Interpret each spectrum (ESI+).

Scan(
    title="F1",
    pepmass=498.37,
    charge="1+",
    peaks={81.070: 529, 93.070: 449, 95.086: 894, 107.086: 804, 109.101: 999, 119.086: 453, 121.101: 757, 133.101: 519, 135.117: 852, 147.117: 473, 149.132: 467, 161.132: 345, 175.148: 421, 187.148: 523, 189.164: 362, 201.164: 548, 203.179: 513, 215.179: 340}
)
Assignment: Low-mass fragments fit 119.086 C9H11+, 109.101 C8H13+, 107.086 C8H11+, 95.086 C7H11+, 93.070 C7H9+, 81.070 C6H9+. No formula scored well. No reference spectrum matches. RT = 6.2 min

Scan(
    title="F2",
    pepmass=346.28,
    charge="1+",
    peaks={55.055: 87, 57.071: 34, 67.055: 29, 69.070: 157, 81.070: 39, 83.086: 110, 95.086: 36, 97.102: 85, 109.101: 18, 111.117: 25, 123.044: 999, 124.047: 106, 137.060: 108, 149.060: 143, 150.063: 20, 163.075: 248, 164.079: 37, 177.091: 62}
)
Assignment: Low-mass fragments fit 97.102 C7H13+, 83.086 C6H11+, 69.070 C5H9+, 55.055 C4H7+. No formula scored well. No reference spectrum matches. RT = 6.3 min

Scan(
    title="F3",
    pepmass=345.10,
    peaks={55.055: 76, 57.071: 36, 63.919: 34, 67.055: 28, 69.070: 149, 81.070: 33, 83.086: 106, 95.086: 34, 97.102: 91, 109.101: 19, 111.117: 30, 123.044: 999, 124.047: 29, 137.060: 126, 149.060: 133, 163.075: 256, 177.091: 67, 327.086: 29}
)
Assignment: Low-mass fragments fit 97.102 C7H13+, 83.086 C6H11+, 69.070 C5H9+, 55.055 C4H7+. No formula scored well. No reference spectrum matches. RT = 6.3 min

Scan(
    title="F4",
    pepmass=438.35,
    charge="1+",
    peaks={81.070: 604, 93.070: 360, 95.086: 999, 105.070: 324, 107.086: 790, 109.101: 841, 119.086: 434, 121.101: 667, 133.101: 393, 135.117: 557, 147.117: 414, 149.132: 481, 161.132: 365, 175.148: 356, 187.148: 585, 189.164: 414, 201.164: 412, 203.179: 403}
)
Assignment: Low-mass fragments fit 119.086 C9H11+, 109.101 C8H13+, 107.086 C8H11+, 105.070 C8H9+, 95.086 C7H11+, 93.070 C7H9+, 81.070 C6H9+. No formula scored well. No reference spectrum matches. RT = 6.3 min

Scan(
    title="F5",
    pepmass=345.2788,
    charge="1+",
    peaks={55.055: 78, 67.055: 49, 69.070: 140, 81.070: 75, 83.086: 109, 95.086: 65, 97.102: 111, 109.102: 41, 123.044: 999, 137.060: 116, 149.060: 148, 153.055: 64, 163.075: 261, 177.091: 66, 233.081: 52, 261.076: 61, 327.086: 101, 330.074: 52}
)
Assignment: Low-mass fragments fit 123.044 C7H7O2+, 97.102 C7H13+, 95.086 C7H11+, 83.086 C6H11+, 81.070 C6H9+, 69.070 C5H9+, 55.055 C4H7+. No formula scored well. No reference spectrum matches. RT = 6.3 min

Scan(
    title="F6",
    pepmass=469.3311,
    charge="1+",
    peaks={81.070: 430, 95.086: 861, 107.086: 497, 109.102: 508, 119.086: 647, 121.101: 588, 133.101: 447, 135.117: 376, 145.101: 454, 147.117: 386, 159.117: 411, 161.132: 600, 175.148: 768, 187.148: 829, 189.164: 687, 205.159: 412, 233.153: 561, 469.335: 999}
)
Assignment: Low-mass fragments fit 119.086 C9H11+, 109.102 C8H13+, 107.086 C8H11+, 95.086 C7H11+, 81.070 C6H9+. No formula scored well. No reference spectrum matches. RT = 6.3 min

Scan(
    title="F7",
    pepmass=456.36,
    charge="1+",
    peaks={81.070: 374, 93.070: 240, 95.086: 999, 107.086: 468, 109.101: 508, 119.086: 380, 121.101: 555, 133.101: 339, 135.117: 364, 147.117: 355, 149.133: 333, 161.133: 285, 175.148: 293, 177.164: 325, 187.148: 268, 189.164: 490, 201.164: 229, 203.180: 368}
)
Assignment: Low-mass fragments fit 119.086 C9H11+, 109.101 C8H13+, 107.086 C8H11+, 95.086 C7H11+, 93.070 C7H9+, 81.070 C6H9+. No formula scored well. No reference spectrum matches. RT = 6.3 min

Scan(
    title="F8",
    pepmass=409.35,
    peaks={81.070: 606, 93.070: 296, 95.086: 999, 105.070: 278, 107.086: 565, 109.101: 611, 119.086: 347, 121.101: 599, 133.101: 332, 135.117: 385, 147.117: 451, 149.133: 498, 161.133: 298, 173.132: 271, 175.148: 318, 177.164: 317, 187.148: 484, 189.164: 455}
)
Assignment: Low-mass fragments fit 173.132 C13H17+, 119.086 C9H11+, 109.101 C8H13+, 107.086 C8H11+, 105.070 C8H9+, 95.086 C7H11+, 93.070 C7H9+, 81.070 C6H9+. No formula scored well. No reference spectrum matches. RT = 6.3 min

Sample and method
Sample origin: Euphorbiaceae
Mass spectrometer: Q-Exactive Plus
Preparation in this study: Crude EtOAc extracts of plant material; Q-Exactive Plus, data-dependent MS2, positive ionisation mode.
Extract: ethyl acetate
Material: plant crude extract
Setting: New Caledonia
Method: Q-Exactive Plus, ddMS2, positive mode
Study: New Caledonian Euphorbiaceae part1
